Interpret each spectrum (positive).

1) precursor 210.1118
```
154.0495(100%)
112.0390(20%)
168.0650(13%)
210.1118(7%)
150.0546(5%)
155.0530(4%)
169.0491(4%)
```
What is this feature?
Ion C11H16NO3+, likely [M+H]+ of C11H15NO3; structure open. Estimated probability 0.88. Retention 6.2 min.
Assigned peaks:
210.1118 C11H16NO3+ precursor
168.0650 C8H10NO3+ loss of C3H6
154.0495 C7H8NO3+ loss of C4H8
150.0546 C8H8NO2+ loss of C3H8O
112.0390 C5H6NO2+ loss of C6H10O

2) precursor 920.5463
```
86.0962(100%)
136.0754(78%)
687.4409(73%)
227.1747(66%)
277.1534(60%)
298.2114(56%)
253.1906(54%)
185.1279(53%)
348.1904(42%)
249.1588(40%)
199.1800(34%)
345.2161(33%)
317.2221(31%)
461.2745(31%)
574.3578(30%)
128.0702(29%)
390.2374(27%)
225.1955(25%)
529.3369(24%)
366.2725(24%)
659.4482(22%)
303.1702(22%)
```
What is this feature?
Fragments with one fitting formula: 136.0754 C8H10NO+, 128.0702 C6H10NO2+, 86.0962 C5H12N+. Commonly read as 136.0754 (tyrosine immonium), 86.0962 (leucine or isoleucine immonium), though other structures fit. Retention 5.9 min.

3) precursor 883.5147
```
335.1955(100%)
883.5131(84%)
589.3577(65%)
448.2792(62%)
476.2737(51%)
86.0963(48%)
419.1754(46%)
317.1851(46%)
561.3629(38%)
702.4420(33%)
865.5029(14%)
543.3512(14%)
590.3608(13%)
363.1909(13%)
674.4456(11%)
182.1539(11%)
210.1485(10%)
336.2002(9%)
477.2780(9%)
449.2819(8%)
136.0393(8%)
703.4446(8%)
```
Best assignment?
Precursor loses H2O to 865.5029. Fragments with one fitting formula: 86.0963 C5H12N+. Commonly read as 86.0963 (leucine or isoleucine immonium), though other structures fit. Retention 5.5 min.

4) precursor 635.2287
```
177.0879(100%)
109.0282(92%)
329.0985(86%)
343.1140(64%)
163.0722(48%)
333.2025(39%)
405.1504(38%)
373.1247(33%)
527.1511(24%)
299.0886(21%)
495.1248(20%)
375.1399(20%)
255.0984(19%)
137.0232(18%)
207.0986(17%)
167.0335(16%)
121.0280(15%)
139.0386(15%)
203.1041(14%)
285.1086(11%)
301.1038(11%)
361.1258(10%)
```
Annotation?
Fragments with one fitting formula: 139.0386 C7H7O3+, 109.0282 C6H5O2+. Retention 5.6 min.

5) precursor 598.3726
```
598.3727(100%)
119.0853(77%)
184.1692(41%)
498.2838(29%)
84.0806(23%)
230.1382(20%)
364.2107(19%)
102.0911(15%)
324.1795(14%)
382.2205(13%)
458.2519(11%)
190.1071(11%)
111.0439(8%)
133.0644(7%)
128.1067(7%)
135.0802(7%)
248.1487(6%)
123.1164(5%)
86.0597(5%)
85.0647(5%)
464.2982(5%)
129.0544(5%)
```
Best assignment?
Formula candidates: C35H52NO7+ 0.80. Assuming C35H52NO7+: assigned ions: 498.2838 C29H40NO6+, 464.2982 C26H42NO6+, 458.2519 C26H36NO6+, 382.2205 C20H32NO6+, 364.2107 C20H30NO5+, 324.1795 C17H26NO5+, 248.1487 C11H22NO5+, 230.1382 C11H20NO4+, 190.1071 C8H16NO4+, 184.1692 C11H22NO+, 135.0802 C9H11O+, 133.0644 C9H9O+, 129.0544 C6H9O3+, 123.1164 C9H15+, 119.0853 C9H11+, 111.0439 C6H7O2+, 85.0647 C5H9O+. Retention 5.5 min.

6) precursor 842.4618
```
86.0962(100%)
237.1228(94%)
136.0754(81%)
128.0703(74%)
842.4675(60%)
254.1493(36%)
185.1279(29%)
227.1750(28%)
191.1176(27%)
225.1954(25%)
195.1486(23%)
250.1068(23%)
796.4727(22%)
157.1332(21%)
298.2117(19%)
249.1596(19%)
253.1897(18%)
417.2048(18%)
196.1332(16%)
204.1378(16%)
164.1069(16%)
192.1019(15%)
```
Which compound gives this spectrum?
Fragments with one fitting formula: 164.1069 C10H14NO+, 157.1332 C8H17N2O+, 136.0754 C8H10NO+, 128.0703 C6H10NO2+, 86.0962 C5H12N+. Commonly read as 136.0754 (tyrosine immonium), 86.0962 (leucine or isoleucine immonium), though other structures fit. Retention 5.5 min.

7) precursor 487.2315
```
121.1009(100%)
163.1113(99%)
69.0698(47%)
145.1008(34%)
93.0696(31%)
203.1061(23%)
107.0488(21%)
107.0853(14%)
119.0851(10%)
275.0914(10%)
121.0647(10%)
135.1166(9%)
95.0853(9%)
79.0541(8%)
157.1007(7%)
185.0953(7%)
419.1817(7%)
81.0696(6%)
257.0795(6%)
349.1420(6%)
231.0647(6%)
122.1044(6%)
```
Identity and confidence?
Ion C27H35O8+, likely [M+H]+ of C27H34O8; structure open. Estimated probability 0.77. Retention 5.9 min.
Assigned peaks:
275.0914 C15H15O5+
257.0795 C15H13O4+
231.0647 C13H11O4+
203.1061 C13H15O2+
185.0953 C13H13O+
163.1113 C11H15O+
157.1007 C12H13+
145.1008 C11H13+
135.1166 C10H15+
121.0647 C8H9O+
119.0851 C9H11+
107.0853 C8H11+
107.0488 C7H7O+
95.0853 C7H11+
93.0696 C7H9+
81.0696 C6H9+
79.0541 C6H7+
69.0698 C5H9+

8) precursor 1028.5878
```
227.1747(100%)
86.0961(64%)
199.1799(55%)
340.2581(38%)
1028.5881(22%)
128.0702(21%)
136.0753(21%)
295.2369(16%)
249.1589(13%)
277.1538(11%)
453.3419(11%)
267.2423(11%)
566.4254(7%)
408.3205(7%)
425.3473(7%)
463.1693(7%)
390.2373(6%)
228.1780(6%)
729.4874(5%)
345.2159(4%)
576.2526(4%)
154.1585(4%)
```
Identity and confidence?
Fragments with one fitting formula: 136.0753 C8H10NO+, 128.0702 C6H10NO2+, 86.0961 C5H12N+. Commonly read as 136.0753 (tyrosine immonium), 86.0961 (leucine or isoleucine immonium), though other structures fit. Retention 5.5 min.

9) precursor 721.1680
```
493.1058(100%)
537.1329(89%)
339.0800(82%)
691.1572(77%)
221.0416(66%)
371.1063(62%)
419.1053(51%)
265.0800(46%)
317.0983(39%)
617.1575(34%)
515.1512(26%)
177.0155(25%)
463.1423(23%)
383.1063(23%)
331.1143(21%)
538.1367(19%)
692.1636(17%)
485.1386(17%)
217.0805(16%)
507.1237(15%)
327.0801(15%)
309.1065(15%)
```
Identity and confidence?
Precursor loses CH2O to 691.1572. Retention 5.3 min.

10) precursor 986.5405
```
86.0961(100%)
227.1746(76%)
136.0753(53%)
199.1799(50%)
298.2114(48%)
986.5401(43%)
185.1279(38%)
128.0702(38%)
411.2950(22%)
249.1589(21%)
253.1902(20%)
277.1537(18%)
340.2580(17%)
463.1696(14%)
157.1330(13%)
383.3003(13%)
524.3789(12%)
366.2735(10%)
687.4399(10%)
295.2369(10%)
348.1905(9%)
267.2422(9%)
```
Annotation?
Fragments with one fitting formula: 157.1330 C8H17N2O+, 136.0753 C8H10NO+, 128.0702 C6H10NO2+, 86.0961 C5H12N+. Commonly read as 136.0753 (tyrosine immonium), 86.0961 (leucine or isoleucine immonium), though other structures fit. Retention 5.1 min.

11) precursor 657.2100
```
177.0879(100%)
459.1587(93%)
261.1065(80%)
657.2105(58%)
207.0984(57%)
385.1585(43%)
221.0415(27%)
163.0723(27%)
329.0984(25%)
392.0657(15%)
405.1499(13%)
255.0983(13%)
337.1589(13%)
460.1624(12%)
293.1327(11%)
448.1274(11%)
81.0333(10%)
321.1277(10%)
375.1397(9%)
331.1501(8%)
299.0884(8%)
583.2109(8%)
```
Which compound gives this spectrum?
Fragments with one fitting formula: 81.0333 C5H5O+. Retention 5.6 min.

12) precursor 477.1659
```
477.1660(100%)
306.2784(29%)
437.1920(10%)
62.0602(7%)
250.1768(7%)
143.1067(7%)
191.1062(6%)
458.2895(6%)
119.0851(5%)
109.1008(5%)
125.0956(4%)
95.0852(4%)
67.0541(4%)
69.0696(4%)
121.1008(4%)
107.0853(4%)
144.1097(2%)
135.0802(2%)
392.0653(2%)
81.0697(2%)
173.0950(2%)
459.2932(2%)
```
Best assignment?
Tentative composition C26H30KO6+. Another ion of the same compound would help confirm this. Retention 6.0 min.

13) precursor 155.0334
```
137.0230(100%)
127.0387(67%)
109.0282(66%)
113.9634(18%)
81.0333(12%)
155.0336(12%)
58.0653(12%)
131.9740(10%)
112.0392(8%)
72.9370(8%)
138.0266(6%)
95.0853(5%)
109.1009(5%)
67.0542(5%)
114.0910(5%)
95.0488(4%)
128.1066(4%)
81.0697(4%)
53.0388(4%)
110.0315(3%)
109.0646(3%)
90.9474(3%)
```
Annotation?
Ion C7H7O4+, likely [M+H]+ of C7H6O4; structure open. Estimated probability 0.90. Retention 5.1 min.
Assigned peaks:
155.0336 C7H7O4+ precursor
137.0230 C7H5O3+ loss of H2O
127.0387 C6H7O3+ loss of CO
109.0282 C6H5O2+ loss of CH2O2
81.0333 C5H5O+ loss of C2H2O3
67.0542 C5H7+ loss of C2O4

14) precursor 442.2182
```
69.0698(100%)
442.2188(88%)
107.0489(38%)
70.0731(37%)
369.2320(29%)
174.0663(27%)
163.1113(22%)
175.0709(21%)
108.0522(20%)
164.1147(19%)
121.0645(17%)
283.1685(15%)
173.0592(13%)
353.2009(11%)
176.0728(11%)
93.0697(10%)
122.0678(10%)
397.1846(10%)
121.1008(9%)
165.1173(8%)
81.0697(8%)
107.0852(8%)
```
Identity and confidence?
Fragments with one fitting formula: 163.1113 C11H15O+, 121.0645 C8H9O+, 107.0852 C8H11+, 107.0489 C7H7O+, 93.0697 C7H9+, 81.0697 C6H9+, 69.0698 C5H9+. Retention 6.0 min.

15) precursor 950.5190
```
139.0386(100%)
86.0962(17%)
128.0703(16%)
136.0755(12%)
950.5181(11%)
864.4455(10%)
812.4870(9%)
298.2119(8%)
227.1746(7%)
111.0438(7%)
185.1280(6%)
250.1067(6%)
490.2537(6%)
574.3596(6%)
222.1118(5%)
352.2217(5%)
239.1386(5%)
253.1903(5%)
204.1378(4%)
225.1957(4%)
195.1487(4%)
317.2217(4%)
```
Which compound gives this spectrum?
Fragments with one fitting formula: 139.0386 C7H7O3+, 136.0755 C8H10NO+, 128.0703 C6H10NO2+, 111.0438 C6H7O2+, 86.0962 C5H12N+. Commonly read as 86.0962 (leucine or isoleucine immonium), though other structures fit. Retention 5.7 min.

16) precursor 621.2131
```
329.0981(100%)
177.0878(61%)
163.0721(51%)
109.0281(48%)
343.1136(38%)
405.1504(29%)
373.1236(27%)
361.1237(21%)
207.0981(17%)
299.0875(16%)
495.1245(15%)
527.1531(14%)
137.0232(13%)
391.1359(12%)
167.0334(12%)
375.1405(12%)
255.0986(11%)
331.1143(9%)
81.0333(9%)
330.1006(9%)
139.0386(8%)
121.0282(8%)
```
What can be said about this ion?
Fragments with one fitting formula: 139.0386 C7H7O3+, 109.0281 C6H5O2+, 81.0333 C5H5O+. Formula candidates: C28H38NaO14+ 0.17. Retention 5.1 min.

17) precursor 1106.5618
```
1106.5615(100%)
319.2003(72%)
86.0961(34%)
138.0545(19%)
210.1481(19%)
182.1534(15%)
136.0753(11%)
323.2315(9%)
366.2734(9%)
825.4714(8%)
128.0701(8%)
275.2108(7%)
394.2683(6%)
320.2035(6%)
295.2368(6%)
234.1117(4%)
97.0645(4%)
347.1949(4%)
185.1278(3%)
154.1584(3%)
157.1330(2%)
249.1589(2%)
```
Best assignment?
Tentative composition C56H80N7O16+. Estimated probability 0.51. Retention 5.2 min.
Assigned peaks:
1106.5615 C56H80N7O16+ precursor
394.2683 C21H36N3O4+
366.2734 C20H36N3O3+
347.1949 C19H27N2O4+
323.2315 C18H31N2O3+
319.2003 C18H27N2O3+
295.2368 C17H31N2O2+
275.2108 C17H27N2O+
234.1117 C13H16NO3+
210.1481 C12H20NO2+
185.1278 C9H17N2O2+
182.1534 C11H20NO+
154.1584 C10H20N+
138.0545 C7H8NO2+
136.0753 C8H10NO+
128.0701 C6H10NO2+
97.0645 C6H9O+
86.0961 C5H12N+

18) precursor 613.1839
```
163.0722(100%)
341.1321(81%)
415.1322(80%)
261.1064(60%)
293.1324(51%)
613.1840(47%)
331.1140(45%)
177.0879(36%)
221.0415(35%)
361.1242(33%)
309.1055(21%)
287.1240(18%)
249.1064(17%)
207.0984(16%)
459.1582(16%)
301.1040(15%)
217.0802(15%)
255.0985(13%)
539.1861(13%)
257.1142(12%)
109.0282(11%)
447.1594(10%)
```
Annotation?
Fragments with one fitting formula: 109.0282 C6H5O2+. Retention 5.2 min.

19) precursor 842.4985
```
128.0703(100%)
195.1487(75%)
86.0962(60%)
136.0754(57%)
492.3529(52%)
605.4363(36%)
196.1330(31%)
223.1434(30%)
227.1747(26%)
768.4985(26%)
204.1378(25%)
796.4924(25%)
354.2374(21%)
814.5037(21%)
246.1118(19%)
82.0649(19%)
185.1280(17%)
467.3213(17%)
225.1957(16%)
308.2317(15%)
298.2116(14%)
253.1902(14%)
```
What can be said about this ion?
Precursor loses CO to 814.5037, CH2O2 to 796.4924, C2H2O3 to 768.4985. Fragments with one fitting formula: 136.0754 C8H10NO+, 128.0703 C6H10NO2+, 86.0962 C5H12N+, 82.0649 C5H8N+. Commonly read as 136.0754 (tyrosine immonium), 86.0962 (leucine or isoleucine immonium), though other structures fit. Retention 5.6 min.

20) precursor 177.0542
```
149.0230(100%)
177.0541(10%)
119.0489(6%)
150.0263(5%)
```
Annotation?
[M+H-H2O]+ of C10H10O4, probably Monoethyl phthalate, CCOC(=O)c1ccccc1C(=O)O. Estimated probability 0.74. Retention 5.2 min.
Structure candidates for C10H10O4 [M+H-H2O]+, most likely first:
Monoethyl phthalate, CCOC(=O)c1ccccc1C(=O)O: 0.74
other: 0.26
Assigned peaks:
177.0541 C10H9O3+ precursor
149.0230 C8H5O3+ loss of C2H4
119.0489 C8H7O+ loss of C2H2O2

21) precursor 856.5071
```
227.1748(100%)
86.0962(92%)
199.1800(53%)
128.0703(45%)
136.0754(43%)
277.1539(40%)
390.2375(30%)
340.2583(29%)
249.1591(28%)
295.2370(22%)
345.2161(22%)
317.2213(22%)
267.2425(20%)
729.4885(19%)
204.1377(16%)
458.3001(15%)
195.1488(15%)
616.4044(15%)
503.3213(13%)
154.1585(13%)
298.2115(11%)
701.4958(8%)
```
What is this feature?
Fragments with one fitting formula: 154.1585 C10H20N+, 136.0754 C8H10NO+, 128.0703 C6H10NO2+, 86.0962 C5H12N+. Commonly read as 136.0754 (tyrosine immonium), 86.0962 (leucine or isoleucine immonium), though other structures fit. Retention 5.6 min.

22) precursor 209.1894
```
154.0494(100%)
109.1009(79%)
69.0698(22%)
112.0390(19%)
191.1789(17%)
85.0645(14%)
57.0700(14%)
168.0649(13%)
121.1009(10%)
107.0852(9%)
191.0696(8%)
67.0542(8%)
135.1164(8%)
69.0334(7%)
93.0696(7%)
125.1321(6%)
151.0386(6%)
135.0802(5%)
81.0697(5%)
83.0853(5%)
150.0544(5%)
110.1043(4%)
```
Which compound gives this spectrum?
Composition C14H25O+; not identified further. Estimated probability 1.00. Retention 5.2 min.
Assigned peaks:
191.1789 C14H23+ loss of H2O
135.1164 C10H15+ loss of C4H10O
125.1321 C9H17+ loss of C5H8O
109.1009 C8H13+
107.0852 C8H11+
93.0696 C7H9+
85.0645 C5H9O+
83.0853 C6H11+
81.0697 C6H9+
69.0698 C5H9+
69.0334 C4H5O+
67.0542 C5H7+
57.0700 C4H9+

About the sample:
Organism: Alternaria
Mass spectrometer: Q Exactive
Preparation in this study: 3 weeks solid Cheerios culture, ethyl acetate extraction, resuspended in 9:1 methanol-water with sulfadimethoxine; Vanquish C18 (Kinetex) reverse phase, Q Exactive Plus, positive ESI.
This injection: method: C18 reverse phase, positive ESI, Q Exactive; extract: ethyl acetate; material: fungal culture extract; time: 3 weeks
Project: Chemical and Genetic Fungal Diversity
